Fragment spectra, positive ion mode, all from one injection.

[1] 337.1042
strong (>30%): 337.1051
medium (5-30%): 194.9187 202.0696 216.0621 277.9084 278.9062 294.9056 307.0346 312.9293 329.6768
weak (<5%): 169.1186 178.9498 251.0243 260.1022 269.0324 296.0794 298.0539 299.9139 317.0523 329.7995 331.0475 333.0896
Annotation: Best ion formula, uncertain: C20H17O5+. A better scan would help confirm this. Retention time: 193 s.

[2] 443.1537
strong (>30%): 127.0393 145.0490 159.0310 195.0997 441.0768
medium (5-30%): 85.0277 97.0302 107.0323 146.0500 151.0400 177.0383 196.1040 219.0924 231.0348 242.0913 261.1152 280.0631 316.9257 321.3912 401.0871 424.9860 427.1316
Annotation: Best ion formula, uncertain: C20H27O11+. Retention time: 197 s.

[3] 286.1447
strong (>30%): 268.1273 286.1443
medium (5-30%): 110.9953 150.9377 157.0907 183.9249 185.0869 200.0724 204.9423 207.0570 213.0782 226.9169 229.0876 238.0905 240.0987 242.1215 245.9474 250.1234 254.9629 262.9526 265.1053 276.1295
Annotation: Best ion formula, uncertain: C17H20NO3+. Retention time: 199 s.

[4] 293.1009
strong (>30%): 221.0451 [C11H9O5+ loss of C4H8O] 233.0803 [C13H13O4+ loss of C2H4O2] 293.1028 [precursor]
medium (5-30%): 172.9571 190.0252 205.0500 [C11H9O4+ loss of C4H8O2] 207.0551 217.0513 [C12H9O4+ loss of C3H8O2] 234.0853 251.0659 269.0750 272.1034 275.0891 [C15H15O5+ loss of H2O]
weak (<5%): 158.9966 171.0558 185.0704 193.0458 230.9295 251.0420 251.1241 282.0582 285.1008
Annotation: Likely formula C15H16O6 ([M+H]+, ion C15H17O6+). Retention time: 202 s.
Possible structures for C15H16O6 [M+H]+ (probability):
Grandmarin, COc1cc2c(c3oc(=O)ccc13)C(O)C(O)C(C)(C)O2: 12%
COc1cc2ccc(=O)oc2c2c1OC(C)(C)C(O)C2O: 3%
not listed: 85%

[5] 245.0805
strong (>30%): 189.0546 [C11H9O3+ loss of C3H4O] 203.0694 [C12H11O3+ loss of C2H2O] 245.0817 [precursor]
medium (5-30%): 131.0511 132.0530 143.0878 145.0678 150.0996 175.0744 [C11H11O2+ loss of C3H2O2] 178.0537 184.0539 187.0408 191.0418 203.0268 203.1221 212.0450 213.0567 219.0758 227.0668 229.1364 230.0601 239.9276
Annotation: Best ion formula, uncertain: C14H13O4+. Retention time: 205 s.
Possible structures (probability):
Suberenone, COc1cc2oc(=O)ccc2cc1C=CC(C)=O as [M+H]+: 15%
7-methoxy-8-[(E)-3-oxobut-1-enyl]chromen-2-one, COc1ccc2ccc(=O)oc2c1C=CC(C)=O as [M+H]+: 4%
Khellactone, CC1(C)Oc2ccc3ccc(=O)oc3c2C(O)C1O as [M+H-H2O]+: 3%
not listed: 78%

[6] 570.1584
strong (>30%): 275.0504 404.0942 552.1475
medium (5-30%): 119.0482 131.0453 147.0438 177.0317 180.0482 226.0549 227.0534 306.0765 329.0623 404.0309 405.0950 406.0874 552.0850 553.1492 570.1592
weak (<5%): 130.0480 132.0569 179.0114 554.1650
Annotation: Precursor loses H2O to 552.1475. Retention time: 206 s.

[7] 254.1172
strong (>30%): 105.0336 [C7H5O+] 254.1138
medium (5-30%): 77.0386 [C6H5+] 105.0711 [C8H9+] 106.0382 117.9974 137.0573 190.9749 230.9278 232.9320 234.9300 234.9518 247.9050
weak (<5%): 231.9306 234.7880 234.8903 236.9607 248.9402
Annotation: Best ion formula, uncertain: C16H16NO2+. A better scan would help confirm this. Retention time: 209 s.

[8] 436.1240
strong (>30%): 274.0713 [C14H12NO5+] 436.1244 [precursor]
medium (5-30%): 105.0346 [C7H5O+] 231.0525 275.0752
weak (<5%): 232.0565
Annotation: Likely formula C20H21NO10 ([M+H]+, ion C20H22NO10+). Retention time: 210 s.

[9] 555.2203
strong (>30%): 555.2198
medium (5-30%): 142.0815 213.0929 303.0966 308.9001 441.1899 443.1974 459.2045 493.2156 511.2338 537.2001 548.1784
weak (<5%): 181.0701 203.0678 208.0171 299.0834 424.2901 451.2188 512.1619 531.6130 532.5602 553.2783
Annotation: Best ion formula, uncertain: C28H36NaO10+. Retention time: 212 s.

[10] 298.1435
strong (>30%): 147.0429 [C9H7O2+] 298.1438 [precursor]
medium (5-30%): 119.0477 [C8H7O+] 121.0638 [C8H9O+] 152.1091 178.0910
weak (<5%): 110.9817 121.0387 122.0696 147.0152 148.0481 160.0830 190.0887 191.0228 242.0826 248.9453 260.9284 266.9490 274.0965 276.0955 282.0954
Annotation: Composition C18H20NO3+; not identified further. A better scan would help confirm this. Retention time: 212 s.

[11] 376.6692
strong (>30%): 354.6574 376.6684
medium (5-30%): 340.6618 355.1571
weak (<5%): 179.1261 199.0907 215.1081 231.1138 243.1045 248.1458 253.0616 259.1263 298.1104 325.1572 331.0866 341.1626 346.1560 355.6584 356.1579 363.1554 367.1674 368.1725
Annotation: Likely inorganic or metal-containing ion. A better scan would help confirm this. Retention time: 215 s.

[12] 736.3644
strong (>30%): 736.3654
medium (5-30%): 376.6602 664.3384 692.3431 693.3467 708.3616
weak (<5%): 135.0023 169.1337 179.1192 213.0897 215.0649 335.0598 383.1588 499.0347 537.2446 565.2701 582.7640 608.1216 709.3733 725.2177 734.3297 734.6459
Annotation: Composition C35H51N7NaO9+; not identified further. A better scan would help confirm this. Retention time: 219 s.

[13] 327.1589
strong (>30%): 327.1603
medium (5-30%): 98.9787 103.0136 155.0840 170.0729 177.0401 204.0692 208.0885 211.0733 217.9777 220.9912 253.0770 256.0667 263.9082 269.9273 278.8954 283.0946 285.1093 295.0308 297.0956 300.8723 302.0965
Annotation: Best ion formula, uncertain: C20H23O4+. Retention time: 219 s.

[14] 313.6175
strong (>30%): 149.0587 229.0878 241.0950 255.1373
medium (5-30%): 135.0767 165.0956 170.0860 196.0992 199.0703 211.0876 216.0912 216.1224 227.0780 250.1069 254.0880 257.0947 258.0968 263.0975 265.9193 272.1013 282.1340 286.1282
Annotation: Unassigned. Retention time: 222 s.

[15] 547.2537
strong (>30%): 355.1886 [C22H27O4+] 433.2052 [C20H33O10+] 451.2146 [C27H31O6+ loss of C2H8O4] 469.2202 [C27H33O7+ loss of C2H6O3] 470.2269 487.2346 [C27H35O8+ loss of C2H4O2]
medium (5-30%): 145.1005 [C11H13+] 147.1162 [C11H15+] 173.0941 185.1323 [C14H17+] 195.1182 [C15H15+] 209.1324 [C16H17+] 240.1457 325.1794 [C21H25O3+] 357.2057 [C22H29O4+] 381.2123 [C17H33O9+] 405.2047 [C26H29O4+] 415.2103 [C24H31O6+] 423.2135 [C26H31O5+] 441.2260 [C26H33O6+] 488.2333 544.1064
Annotation: Best ion formula, uncertain: C29H39O10+. Retention time: 225 s.

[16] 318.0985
strong (>30%): 303.0726 318.0978 [precursor]
medium (5-30%): 149.0600 [C9H9O2+] 205.0574 242.0415 246.0398 [C12H8NO5+ loss of C4H8O] 259.0874 259.1135 260.0683 261.1403 263.1274 272.1318 274.0622 287.0757 288.0513 [C14H10NO6+ loss of C2H6] 304.0802 [C15H14NO6+ loss of CH2] 308.9090
weak (<5%): 117.0726 186.0553 [C11H8NO2+] 246.8982 263.2024 316.2038
Annotation: Likely formula C16H15NO6 ([M+H]+, ion C16H16NO6+). A better scan would help confirm this. Retention time: 225 s.

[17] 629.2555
strong (>30%): 525.2482 629.2569 [precursor]
medium (5-30%): 361.2165 469.2163 [C25H34NaO7+] 481.2753 483.2368 497.2474 [C27H38NaO7+] 507.2258 [C26H35O10+] 526.2521 539.2599 549.2672 567.2586 [C30H40NaO9+ loss of CH2O3] 567.3071 608.7467 609.2424
weak (<5%): 169.1022 [C13H13+] 380.2375 465.2350 [C21H37O11+] 526.1924 528.0763 587.2598 616.0803
Annotation: Best ion formula, uncertain: C31H42NaO12+. A better scan would help confirm this. Retention time: 226 s.

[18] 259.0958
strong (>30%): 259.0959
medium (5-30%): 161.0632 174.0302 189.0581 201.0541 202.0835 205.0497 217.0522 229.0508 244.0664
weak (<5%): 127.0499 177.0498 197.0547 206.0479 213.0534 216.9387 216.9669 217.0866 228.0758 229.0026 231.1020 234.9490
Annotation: Tentatively Ptaeroxylin, CC1=CCc2c(cc3oc(C)cc(=O)c3c2O)OC1 or a related isomer (C15H14O4, [M+H]+). Retention time: 227 s.

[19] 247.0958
strong (>30%): 131.0496 [C9H7O+] 189.0546 [C11H9O3+ loss of C3H6O] 247.0958 [precursor]
medium (5-30%): 159.0464 190.0591
weak (<5%): 191.0567
Annotation: Likely formula C14H14O4 ([M+H]+, ion C14H15O4+). A better scan would help confirm this. Retention time: 227 s.
Possible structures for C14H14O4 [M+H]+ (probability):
Diallyl phthalate, C=CCOC(=O)c1ccccc1C(=O)OCC=C: 18%
7-methoxy-8-(3-oxobutyl)chromen-2-one, COc1ccc2ccc(=O)oc2c1CCC(C)=O: 7%
8-methoxy-3-methylidene-4-(2-oxopropyl)-4H-chromen-2-one, C=C1C(=O)Oc2c(OC)cccc2C1CC(C)=O: 3%
not listed: 72%

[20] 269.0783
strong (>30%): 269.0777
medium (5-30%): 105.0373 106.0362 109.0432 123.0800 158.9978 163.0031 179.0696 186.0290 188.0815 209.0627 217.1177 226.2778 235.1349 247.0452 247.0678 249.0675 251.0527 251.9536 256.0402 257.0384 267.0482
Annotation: Best ion formula, uncertain: C14H14NaO4+. A better scan would help confirm this. Retention time: 229 s.

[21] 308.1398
strong (>30%): 120.0451 [C7H6NO+] 191.0798 [C10H11N2O2+]
medium (5-30%): 107.0689 121.0451 145.1000 [C11H13+] 163.0870 [C9H11N2O+] 171.0918 [C11H11N2+] 189.0972 210.0650 [C12H8N3O+ loss of C6H10O] 254.9776 256.2090 267.0126 267.0537 267.0862 270.9137 273.0206 285.0669 288.0236 295.8689 296.0447 305.0187 308.1382 [precursor]
Annotation: Best ion formula, uncertain: C18H18N3O2+. Retention time: 229 s.

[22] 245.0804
strong (>30%): 245.0807 [precursor]
medium (5-30%): 171.0791 [C12H11O+ loss of C2H2O3] 191.0342 [C10H7O4+ loss of C4H6]
weak (<5%): 128.0616 133.1446 143.0838 147.0430 [C9H7O2+ loss of C5H6O2] 163.0366 175.0374 [C10H7O3+ loss of C4H6O] 175.0714 189.0525 189.0939 190.0521 199.0745 [C13H11O2+ loss of CH2O2] 202.0611 203.0334 [C11H7O4+ loss of C3H6] 203.0703 [C12H11O3+ loss of C2H2O] 208.9581 212.0518 217.0867 [C13H13O3+ loss of CO] 227.0693 [C14H11O3+ loss of H2O] 229.0893
Annotation: Likely formula C14H12O4 ([M+H]+, ion C14H13O4+). Retention time: 230 s.

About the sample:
Organism: Citrus sinensis
Mass spectrometer: maXis 4G
Preparation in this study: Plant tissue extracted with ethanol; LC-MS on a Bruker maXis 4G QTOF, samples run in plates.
Material: Roots
Strain: Parson Brown
Genotype: rootstock: Sour Orange
Hlb disease rating: 3
Health: Sick
Title: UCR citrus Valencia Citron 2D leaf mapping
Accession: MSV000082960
